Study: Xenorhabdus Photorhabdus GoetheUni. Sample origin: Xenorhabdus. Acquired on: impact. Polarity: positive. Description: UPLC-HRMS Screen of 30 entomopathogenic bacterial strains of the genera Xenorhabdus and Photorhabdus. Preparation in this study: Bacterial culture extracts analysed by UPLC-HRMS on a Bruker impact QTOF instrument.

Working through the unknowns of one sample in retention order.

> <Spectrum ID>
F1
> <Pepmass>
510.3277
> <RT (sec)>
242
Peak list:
110.069[871] C5H8N3+
115.085[421] C5H11N2O+
116.069[1104] C5H10NO2+
129.101[787] C6H13N2O+
169.132[351]
171.149[964] C9H19N2O+
197.128[831] C10H17N2O2+
199.144[1786] C10H19N2O2+
213.123[9999]
214.126[1208]
217.120[481] C14H17O2+
312.193[342]
Assignment: Likely CC(C)C(N)C(=O)NC(C(=O)NC(C(=O)N1CCCC1C(=O)N1CCCC1C(=O)O)C(C)C)C(C)C or a close isomer (C25H43N5O6, [M+H]+). Likely class: Polypeptides.
Chance of each structure for C25H43N5O6 [M+H]+: CC(C)C(N)C(=O)NC(C(=O)NC(C(=O)N1CCCC1C(=O)N1CCCC1C(=O)O)C(C)C)C(C)C, p=75%; not listed, p=25%

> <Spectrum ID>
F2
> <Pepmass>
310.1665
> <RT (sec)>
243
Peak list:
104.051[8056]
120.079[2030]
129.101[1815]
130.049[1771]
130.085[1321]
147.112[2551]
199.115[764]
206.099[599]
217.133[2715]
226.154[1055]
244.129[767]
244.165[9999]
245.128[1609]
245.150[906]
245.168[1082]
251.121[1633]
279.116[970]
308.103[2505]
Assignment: No formula scored well. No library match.

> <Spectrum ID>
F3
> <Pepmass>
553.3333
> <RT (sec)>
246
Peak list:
130.048[403] C5H8NO3+
147.075[1460] C5H11N2O3+
169.132[329]
183.148[984] C10H19N2O+
211.144[2423]
227.102[361]
244.129[9999]
245.132[1048]
310.211[542]
343.197[394]
553.334[2895] precursor
Assignment: [M+H]+ of C26H44N6O7; a weak lead is CC(C)CC(N)C(=O)N1CCCC1C(=O)NC(C(=O)N1CCCC1C(=O)NC(CCC(N)=O)C(=O)O)C(C)C or something close to it.
Chance of each structure for C26H44N6O7 [M+H]+: CC(C)CC(N)C(=O)N1CCCC1C(=O)NC(C(=O)N1CCCC1C(=O)NC(CCC(N)=O)C(=O)O)C(C)C, p=54%; CCC(C)C(N)C(=O)N1CCCC1C(=O)NC(C(=O)N1CCCC1C(=O)NC(CCC(N)=O)C(=O)O)C(C)C (in silico), p=7%; not listed, p=39%

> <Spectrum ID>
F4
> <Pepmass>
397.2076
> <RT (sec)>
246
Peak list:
110.070[5414] C5H8N3+
115.086[1269] C5H11N2O+
116.068[3198] C5H10NO2+
120.078[3645] C8H10N+
127.085[3091] C6H11N2O+
129.100[5522] C6H13N2O+
136.060[1745] C4H10NO4+
136.076[2051] C8H10NO+
156.075[2131] C6H10N3O2+
183.149[4826] C10H19N2O+
211.144[3442]
215.140[1335] C15H19O+
229.155[9999]
230.156[1204]
244.127[1232] C10H18N3O4+
244.165[1881]
266.113[4492]
351.200[3178] C17H27N4O4+ loss of CH2O2
Assignment: Ion C18H29N4O6+, likely [M+H]+ of C18H28N4O6; structure open.

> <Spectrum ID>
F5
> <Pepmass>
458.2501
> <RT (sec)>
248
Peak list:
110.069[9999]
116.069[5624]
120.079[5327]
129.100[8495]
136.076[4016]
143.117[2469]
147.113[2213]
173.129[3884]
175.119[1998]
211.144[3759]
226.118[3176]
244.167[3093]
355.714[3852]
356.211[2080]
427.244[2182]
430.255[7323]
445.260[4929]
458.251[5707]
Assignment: Neutral losses: CO to 430.255. By mass alone: 116.069 C5H10NO2+. No formula scored well. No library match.

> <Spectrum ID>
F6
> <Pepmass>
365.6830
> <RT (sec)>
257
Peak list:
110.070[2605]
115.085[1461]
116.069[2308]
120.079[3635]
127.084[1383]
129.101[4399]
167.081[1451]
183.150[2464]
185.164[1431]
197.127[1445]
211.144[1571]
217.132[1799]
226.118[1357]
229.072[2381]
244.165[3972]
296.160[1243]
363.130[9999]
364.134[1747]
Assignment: By mass alone: 116.069 C5H10NO2+, 115.085 C5H11N2O+. No formula scored well. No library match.

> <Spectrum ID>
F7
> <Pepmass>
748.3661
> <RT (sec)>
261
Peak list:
129.101[656] C6H13N2O+
147.111[1024] C6H15N2O2+
185.091[599] C8H13N2O3+
217.133[2531]
226.154[978] C11H20N3O2+
233.095[1550]
244.165[9999]
245.128[1289]
245.168[1110]
261.090[2290]
340.133[455]
358.143[1050]
391.234[637]
488.286[3225]
489.290[886]
619.325[377]
730.359[656] C35H52N7O8S+ loss of H2O
748.369[9604] precursor
Assignment: Likely CSCCC(NC(=O)C(N)CCC(=O)O)C(=O)N1CCCC1C(=O)NC(Cc1ccccc1)C(=O)N1CCCC1C(=O)NC(CCCCN)C(=O)O or a close isomer (C35H53N7O9S, [M+H]+). Likely class: Polypeptides.
Chance of each structure for C35H53N7O9S [M+H]+: CSCCC(NC(=O)C(N)CCC(=O)O)C(=O)N1CCCC1C(=O)NC(Cc1ccccc1)C(=O)N1CCCC1C(=O)NC(CCCCN)C(=O)O, p=75%; not listed, p=25%

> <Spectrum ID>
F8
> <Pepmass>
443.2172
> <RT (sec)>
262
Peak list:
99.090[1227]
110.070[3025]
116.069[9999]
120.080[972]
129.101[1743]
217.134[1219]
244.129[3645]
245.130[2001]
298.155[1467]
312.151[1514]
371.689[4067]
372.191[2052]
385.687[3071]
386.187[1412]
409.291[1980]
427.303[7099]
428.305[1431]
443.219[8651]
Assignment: By mass alone: 116.069 C5H10NO2+, 99.090 C5H11N2+. No formula scored well. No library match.
